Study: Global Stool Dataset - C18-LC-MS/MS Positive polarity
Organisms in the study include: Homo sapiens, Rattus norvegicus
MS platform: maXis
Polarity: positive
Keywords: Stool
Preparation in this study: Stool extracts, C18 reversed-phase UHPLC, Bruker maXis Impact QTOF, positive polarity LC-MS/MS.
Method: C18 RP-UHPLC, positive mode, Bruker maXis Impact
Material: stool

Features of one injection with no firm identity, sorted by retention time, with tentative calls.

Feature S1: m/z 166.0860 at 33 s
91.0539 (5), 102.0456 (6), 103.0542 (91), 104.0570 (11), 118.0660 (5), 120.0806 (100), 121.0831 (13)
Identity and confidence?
[M+H]+ of C9H11NO2; best candidate, uncertain: Phenylalanine, NC(Cc1ccccc1)C(=O)O. (p = 0.66).
Peaks: m/z 91.0539 C7H7+ (loss of C2H5NO2); m/z 103.0542 C8H7+ (loss of CH5NO2); m/z 120.0806 C8H10N+ (loss of CH2O2)
Possible structures for C9H11NO2 [M+H]+ (probability): 66% Phenylalanine, NC(Cc1ccccc1)C(=O)O; 34% not listed

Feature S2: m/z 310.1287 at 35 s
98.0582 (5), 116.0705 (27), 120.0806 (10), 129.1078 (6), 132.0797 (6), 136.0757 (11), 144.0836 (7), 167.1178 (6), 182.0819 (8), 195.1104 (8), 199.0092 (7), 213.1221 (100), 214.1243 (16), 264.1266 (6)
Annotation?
Ion formula C15H20NO6+; adduct and structure open. This scan alone may not settle the call. Some main peaks are unassigned, so the spectrum may be mixed.

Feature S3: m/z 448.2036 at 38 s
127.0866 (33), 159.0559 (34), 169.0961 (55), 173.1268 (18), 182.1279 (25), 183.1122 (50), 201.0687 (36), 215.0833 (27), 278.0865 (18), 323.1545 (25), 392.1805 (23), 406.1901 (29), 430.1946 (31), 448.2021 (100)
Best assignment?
Small ions: 127.0866 C6H11N2O+. No confident formula. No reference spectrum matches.

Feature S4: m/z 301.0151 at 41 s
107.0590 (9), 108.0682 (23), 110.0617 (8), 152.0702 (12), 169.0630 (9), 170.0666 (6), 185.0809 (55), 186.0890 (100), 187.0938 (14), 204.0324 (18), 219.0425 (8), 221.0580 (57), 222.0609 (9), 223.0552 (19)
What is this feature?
Mass differences fit SO3 to 221.0580. Ranked ion formulas (unconfirmed): C10H10ClN4O3S+ (score 0.17, explains 66%). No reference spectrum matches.

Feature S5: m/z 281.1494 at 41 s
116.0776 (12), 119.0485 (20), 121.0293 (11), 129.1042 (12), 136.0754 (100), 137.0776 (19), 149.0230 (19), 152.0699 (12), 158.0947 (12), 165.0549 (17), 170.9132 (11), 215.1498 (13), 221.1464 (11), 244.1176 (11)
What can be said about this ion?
Likely formula C14H20N2O4 ([M+H]+, ion C14H21N2O4+). (p = 0.83).
Peaks: m/z 119.0485 C8H7O+; m/z 136.0754 C8H10NO+; m/z 149.0230 C8H5O3+; m/z 152.0699 C8H10NO2+; m/z 165.0549 C9H9O3+
Possible structures (probability): 5% 2-(4-aminopentanoylamino)-3-(4-hydroxyphenyl)propanoic acid, CC(N)CCC(=O)NC(Cc1ccc(O)cc1)C(=O)O as [M+H]+; 3% CCC=CC(=O)NC(Cc1ccc(O)cc1)C(=O)O as [M+NH4]+; 3% 2-(3-aminopentanoylamino)-3-(4-hydroxyphenyl)propanoic acid, CCC(N)CC(=O)NC(Cc1ccc(O)cc1)C(=O)O as [M+H]+; 89% not listed

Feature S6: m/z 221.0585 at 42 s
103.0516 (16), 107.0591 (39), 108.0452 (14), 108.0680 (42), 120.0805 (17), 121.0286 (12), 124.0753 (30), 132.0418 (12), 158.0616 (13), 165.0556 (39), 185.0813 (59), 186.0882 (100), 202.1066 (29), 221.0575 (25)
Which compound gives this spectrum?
Tentative composition C10H10ClN4+. This scan alone may not settle the call.

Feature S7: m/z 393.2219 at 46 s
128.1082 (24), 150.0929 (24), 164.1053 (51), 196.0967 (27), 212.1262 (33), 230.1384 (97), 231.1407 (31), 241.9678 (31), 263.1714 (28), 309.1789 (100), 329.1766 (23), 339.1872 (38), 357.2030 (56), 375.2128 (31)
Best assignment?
Tentative composition C17H33N2O8+. (p = 0.52).
Peaks: m/z 196.0967 C10H14NO3+; m/z 212.1262 C11H18NO3+; m/z 230.1384 C11H20NO4+; m/z 309.1789 C16H25N2O4+ (loss of CH8O4); m/z 357.2030 C17H29N2O6+ (loss of 2 H2O); m/z 375.2128 C17H31N2O7+ (loss of H2O)

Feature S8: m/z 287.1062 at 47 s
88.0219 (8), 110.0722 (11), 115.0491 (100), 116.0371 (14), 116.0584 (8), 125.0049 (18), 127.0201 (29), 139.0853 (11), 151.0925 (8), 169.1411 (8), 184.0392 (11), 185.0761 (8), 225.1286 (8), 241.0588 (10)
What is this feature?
Small ions: 115.0491 C4H7N2O2+. No confident formula. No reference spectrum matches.

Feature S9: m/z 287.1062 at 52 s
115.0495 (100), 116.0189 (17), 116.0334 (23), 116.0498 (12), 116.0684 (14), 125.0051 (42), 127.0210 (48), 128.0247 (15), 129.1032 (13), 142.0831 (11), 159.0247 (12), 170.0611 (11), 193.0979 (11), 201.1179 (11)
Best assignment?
Small ions: 116.0498 C8H6N+, 116.0334 C4H6NO3+, 115.0495 C4H7N2O2+. No confident formula. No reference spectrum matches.

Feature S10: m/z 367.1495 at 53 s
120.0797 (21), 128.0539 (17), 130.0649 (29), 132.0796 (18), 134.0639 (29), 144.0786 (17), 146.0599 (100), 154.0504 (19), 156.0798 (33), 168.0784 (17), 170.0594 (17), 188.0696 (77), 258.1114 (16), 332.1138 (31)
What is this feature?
[M+H]+ of C17H22N2O7; a weak lead is 1-beta-D-Glucopyranosyl-L-tryptophan, NC(Cc1cn(C2OC(CO)C(O)C(O)C2O)c2ccccc12)C(=O)O or something close to it. (p = 0.61).
Peaks: m/z 120.0797 C8H10N+; m/z 130.0649 C9H8N+; m/z 132.0796 C9H10N+; m/z 146.0599 C9H8NO+; m/z 154.0504 C7H8NO3+; m/z 156.0798 C11H10N+; m/z 168.0784 C9H12O3+•; m/z 170.0594 C11H8NO+; m/z 188.0696 C11H10NO2+; m/z 258.1114 C15H16NO3+; m/z 332.1138 C17H18NO6+ (loss of H2O + NH3)
Possible structures for C17H22N2O7 [M+H]+ (probability): 47% 1-beta-D-Glucopyranosyl-L-tryptophan, NC(Cc1cn(C2OC(CO)C(O)C(O)C2O)c2ccccc12)C(=O)O; 53% not listed

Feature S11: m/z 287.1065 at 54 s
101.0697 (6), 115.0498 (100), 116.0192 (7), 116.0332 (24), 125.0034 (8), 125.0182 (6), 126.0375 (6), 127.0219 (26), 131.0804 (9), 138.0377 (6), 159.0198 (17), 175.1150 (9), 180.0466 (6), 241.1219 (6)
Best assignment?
Small ions: 131.0804 C5H11N2O2+, 116.0332 C4H6NO3+, 115.0498 C4H7N2O2+, 101.0697 C4H9N2O+. No confident formula. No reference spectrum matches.

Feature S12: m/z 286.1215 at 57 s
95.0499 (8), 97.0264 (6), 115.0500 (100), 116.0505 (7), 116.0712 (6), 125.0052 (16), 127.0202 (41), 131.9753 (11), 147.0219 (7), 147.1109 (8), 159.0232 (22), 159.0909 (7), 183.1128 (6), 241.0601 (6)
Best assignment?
Small ions: 116.0712 C5H10NO2+. Ranked ion formulas (unconfirmed): C12H20N3O3S+ (score 0.31, explains 69%). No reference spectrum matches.

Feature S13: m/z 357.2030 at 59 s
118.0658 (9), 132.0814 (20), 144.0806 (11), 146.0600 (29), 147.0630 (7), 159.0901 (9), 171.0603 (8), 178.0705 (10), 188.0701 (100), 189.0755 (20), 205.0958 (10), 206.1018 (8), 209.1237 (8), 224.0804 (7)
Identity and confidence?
Small ions: 144.0806 C10H10N+, 132.0814 C9H10N+. No confident formula. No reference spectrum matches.

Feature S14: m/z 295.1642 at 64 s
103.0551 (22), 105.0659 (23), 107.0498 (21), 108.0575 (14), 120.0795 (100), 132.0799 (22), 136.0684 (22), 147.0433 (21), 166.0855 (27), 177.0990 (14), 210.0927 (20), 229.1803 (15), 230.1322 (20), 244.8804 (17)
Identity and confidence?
Tentative composition C15H23N2O4+. This scan alone may not settle the call.

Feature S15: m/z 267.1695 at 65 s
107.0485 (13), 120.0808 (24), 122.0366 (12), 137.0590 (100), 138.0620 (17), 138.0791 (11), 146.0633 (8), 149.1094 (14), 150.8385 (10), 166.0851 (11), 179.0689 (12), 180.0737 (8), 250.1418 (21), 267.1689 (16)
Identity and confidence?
Likely formula C14H22N2O3 ([M+H]+, ion C14H23N2O3+). (p = 0.76).
Peaks: m/z 107.0485 C7H7O+; m/z 120.0808 C8H10N+; m/z 122.0366 C7H6O2+•; m/z 137.0590 C8H9O2+; m/z 138.0791 C7H10N2O+•; m/z 166.0851 C9H12NO2+; m/z 179.0689 C10H11O3+ (loss of C4H12N2); m/z 250.1418 C14H20NO3+ (loss of NH3); m/z 267.1689 C14H23N2O3+ precursor
Possible structures for C14H22N2O3 [M+H]+ (probability): 15% COc1cc(CCC(=O)NCCCCN)ccc1O; 85% not listed

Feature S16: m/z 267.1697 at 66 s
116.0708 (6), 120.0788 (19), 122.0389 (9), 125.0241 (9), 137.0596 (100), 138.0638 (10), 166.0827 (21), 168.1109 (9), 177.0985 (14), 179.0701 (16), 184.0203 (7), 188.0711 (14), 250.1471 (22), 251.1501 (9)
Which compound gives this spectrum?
Likely formula C14H22N2O3 ([M+H]+, ion C14H23N2O3+). Likely class: Phenols. (p = 0.77).
Peaks: m/z 116.0708 C5H10NO2+; m/z 137.0596 C8H9O2+; m/z 179.0701 C10H11O3+ (loss of C4H12N2)

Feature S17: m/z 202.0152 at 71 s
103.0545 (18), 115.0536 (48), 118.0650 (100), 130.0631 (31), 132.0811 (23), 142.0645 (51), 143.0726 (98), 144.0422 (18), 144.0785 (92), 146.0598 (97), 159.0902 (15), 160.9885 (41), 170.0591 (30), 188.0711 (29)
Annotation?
No confident formula. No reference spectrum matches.

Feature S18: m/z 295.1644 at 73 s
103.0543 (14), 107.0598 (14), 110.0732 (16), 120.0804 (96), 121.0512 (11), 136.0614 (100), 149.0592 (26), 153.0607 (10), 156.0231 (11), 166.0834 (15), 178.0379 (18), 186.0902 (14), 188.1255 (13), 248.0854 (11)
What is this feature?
Tentative composition C15H23N2O4+. (p = 0.55).
Peaks: m/z 103.0543 C8H7+; m/z 107.0598 C6H7N2+; m/z 120.0804 C8H10N+; m/z 121.0512 C7H7NO+•; m/z 149.0592 C9H9O2+; m/z 178.0379 C8H6N2O3+•; m/z 186.0902 C12H12NO+

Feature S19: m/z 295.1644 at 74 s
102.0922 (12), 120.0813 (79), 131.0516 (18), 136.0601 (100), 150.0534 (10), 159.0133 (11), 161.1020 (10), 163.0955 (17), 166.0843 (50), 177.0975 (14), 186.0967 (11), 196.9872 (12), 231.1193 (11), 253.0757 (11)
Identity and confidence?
Tentative composition C15H23N2O4+. Likely class: Carboxylic acids and derivatives. (p = 0.54).
Peaks: m/z 120.0813 C8H10N+; m/z 136.0601 C4H10NO4+; m/z 163.0955 C7H15O4+

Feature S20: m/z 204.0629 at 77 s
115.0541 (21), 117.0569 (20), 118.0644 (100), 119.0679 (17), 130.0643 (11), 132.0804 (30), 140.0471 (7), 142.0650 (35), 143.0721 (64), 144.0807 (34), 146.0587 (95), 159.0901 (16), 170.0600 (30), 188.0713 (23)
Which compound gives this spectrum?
Tentative composition C9H11NNaO3+. This ion alone may not settle the call. (p = 0.73).
Peaks: m/z 115.0541 C9H7+ (loss of H4NNaO3); m/z 117.0569 C8H7N+•; m/z 118.0644 C8H8N+ (loss of CH3NaO3); m/z 130.0643 C9H8N+ (loss of H3NaO3); m/z 140.0471 C8H7NNa+ (loss of CH2O2 + H2O); m/z 146.0587 C9H8NO+ (loss of H3NaO2)

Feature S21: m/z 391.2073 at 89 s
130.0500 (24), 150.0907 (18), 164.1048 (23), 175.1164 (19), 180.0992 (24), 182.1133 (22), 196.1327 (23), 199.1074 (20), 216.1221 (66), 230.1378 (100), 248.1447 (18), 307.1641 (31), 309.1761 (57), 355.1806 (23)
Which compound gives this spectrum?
Likely formula C17H30N2O8 ([M+H]+, ion C17H31N2O8+). This scan alone may not settle the call. (p = 0.88).
Peaks: m/z 130.0500 C5H8NO3+; m/z 150.0907 C9H12NO+; m/z 196.1327 C11H18NO2+; m/z 199.1074 C9H15N2O3+; m/z 216.1221 C10H18NO4+; m/z 230.1378 C11H20NO4+; m/z 307.1641 C16H23N2O4+ (loss of CH8O4)
Possible structures for C17H30N2O8 [M+H]+ (probability): 10% CC(C)CC(NCC(=O)C(O)C(O)C(O)CO)C(=O)N1CCCC1C(=O)O (in silico); 3% CCC(C)C(NCC(=O)C(O)C(O)C(O)CO)C(=O)N1CCCC1C(=O)O (in silico); 87% not listed

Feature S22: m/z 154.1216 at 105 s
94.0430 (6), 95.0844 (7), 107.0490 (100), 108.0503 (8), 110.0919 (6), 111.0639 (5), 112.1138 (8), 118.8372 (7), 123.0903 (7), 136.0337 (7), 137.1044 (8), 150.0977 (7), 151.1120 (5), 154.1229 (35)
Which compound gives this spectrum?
Tentative composition C9H16NO+. This scan alone may not settle the call. Some main peaks are unassigned, so the spectrum may be mixed.

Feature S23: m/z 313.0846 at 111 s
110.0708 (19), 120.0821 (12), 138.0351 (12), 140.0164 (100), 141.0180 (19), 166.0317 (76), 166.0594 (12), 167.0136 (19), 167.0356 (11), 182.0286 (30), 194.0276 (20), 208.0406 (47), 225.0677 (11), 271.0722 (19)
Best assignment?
[M+H]+ of C13H16N2O5S, probably Acetaminophen mercapturate, CC(=O)Nc1ccc(O)c(SCC(NC(C)=O)C(=O)O)c1. (p = 0.70).
Peaks: m/z 140.0164 C6H6NOS+; m/z 166.0317 C8H8NOS+; m/z 194.0276 C9H8NO2S+; m/z 225.0677 C10H13N2O2S+ (loss of C3H4O3); m/z 271.0722 C11H15N2O4S+ (loss of C2H2O)
Possible structures for C13H16N2O5S [M+H]+ (probability): 70% Acetaminophen mercapturate, CC(=O)Nc1ccc(O)c(SCC(NC(C)=O)C(=O)O)c1; 30% not listed

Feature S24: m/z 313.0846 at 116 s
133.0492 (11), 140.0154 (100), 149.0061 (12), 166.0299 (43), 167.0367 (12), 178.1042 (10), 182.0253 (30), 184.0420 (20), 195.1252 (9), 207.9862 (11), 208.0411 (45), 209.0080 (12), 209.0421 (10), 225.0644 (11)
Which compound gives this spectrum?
Likely formula C13H16N2O5S ([M+H]+, ion C13H17N2O5S+). (p = 0.76).
Peaks: m/z 133.0492 C5H9O4+; m/z 140.0154 C6H6NOS+; m/z 149.0061 C8H5OS+; m/z 167.0367 C5H11O4S+; m/z 182.0253 C8H8NO2S+; m/z 184.0420 C8H10NO2S+; m/z 208.0411 C10H10NO2S+; m/z 225.0644 C13H9N2O2+ (loss of H8O3S)
Possible structures for C13H16N2O5S [M+H]+ (probability): 46% Acetaminophen mercapturate, CC(=O)Nc1ccc(O)c(SCC(NC(C)=O)C(=O)O)c1; 4% Epithienamycin B, CC(=O)NC=CSC1=C(C(=O)O)N2C(=O)C(C(C)O)C2C1; 50% not listed

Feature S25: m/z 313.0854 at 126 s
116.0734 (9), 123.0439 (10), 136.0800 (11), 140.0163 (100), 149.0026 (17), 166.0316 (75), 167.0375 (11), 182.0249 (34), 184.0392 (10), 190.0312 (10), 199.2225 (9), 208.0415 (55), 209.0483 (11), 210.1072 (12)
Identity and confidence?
[M+H]+ of C13H16N2O5S; best candidate, uncertain: Acetaminophen mercapturate, CC(=O)Nc1ccc(O)c(SCC(NC(C)=O)C(=O)O)c1. Likely class: Carboxylic acids and derivatives. (p = 0.67).
Peaks: m/z 123.0439 C7H7O2+; m/z 140.0163 C6H6NOS+; m/z 166.0316 C8H8NOS+; m/z 184.0392 C11H6NO2+; m/z 190.0312 C10H8NOS+; m/z 208.0415 C10H10NO2S+; m/z 209.0483 C7H13O5S+
Possible structures for C13H16N2O5S [M+H]+ (probability): 67% Acetaminophen mercapturate, CC(=O)Nc1ccc(O)c(SCC(NC(C)=O)C(=O)O)c1; 33% not listed

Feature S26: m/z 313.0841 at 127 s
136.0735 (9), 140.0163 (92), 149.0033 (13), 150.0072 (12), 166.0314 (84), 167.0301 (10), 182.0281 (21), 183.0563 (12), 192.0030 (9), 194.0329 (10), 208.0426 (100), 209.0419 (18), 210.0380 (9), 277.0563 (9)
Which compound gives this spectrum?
Likely formula C13H16N2O5S ([M+H]+, ion C13H17N2O5S+). (p = 0.76).
Peaks: m/z 140.0163 C6H6NOS+; m/z 166.0314 C8H8NOS+; m/z 208.0426 C10H10NO2S+; m/z 210.0380 C9H8NO5+
Possible structures for C13H16N2O5S [M+H]+ (probability): 44% Acetaminophen mercapturate, CC(=O)Nc1ccc(O)c(SCC(NC(C)=O)C(=O)O)c1; 8% Epithienamycin B, CC(=O)NC=CSC1=C(C(=O)O)N2C(=O)C(C(C)O)C2C1; 48% not listed

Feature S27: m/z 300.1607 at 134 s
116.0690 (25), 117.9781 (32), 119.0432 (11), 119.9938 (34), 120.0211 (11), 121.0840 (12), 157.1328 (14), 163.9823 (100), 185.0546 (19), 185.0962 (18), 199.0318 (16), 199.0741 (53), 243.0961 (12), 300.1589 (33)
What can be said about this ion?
No confident formula. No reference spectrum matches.

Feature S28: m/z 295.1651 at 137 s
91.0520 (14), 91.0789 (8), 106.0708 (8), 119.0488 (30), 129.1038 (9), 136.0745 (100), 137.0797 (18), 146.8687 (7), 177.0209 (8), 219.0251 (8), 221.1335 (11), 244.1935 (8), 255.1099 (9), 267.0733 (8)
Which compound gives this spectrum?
[M+H]+ of C15H22N2O4; probably H-Tyr-Leu-OH, CC(C)CC(NC(=O)C(N)Cc1ccc(O)cc1)C(=O)O or a near isomer. (p = 0.76).
Peaks: m/z 119.0488 C8H7O+; m/z 136.0745 C8H10NO+
Possible structures for C15H22N2O4 [M+H]+ (probability): 16% H-Tyr-Leu-OH, CC(C)CC(NC(=O)C(N)Cc1ccc(O)cc1)C(=O)O; 3% H-Leu-Tyr-OH, CC(C)CC(N)C(=O)NC(Cc1ccc(O)cc1)C(=O)O; 81% not listed

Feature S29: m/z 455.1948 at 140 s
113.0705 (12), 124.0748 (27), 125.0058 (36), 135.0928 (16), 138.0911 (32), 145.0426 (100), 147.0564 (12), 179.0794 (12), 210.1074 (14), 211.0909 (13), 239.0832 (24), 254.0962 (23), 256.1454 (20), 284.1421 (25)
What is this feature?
Tentative composition C20H31N4O6S+. (p = 0.68).
Peaks: m/z 113.0705 C5H9N2O+; m/z 124.0748 C7H10NO+; m/z 125.0058 C6H5OS+; m/z 138.0911 C8H12NO+; m/z 145.0426 C5H9N2OS+; m/z 210.1074 C6H16N3O5+; m/z 211.0909 C6H15N2O6+; m/z 239.0832 C11H15N2O2S+; m/z 284.1421 C13H22N3O2S+
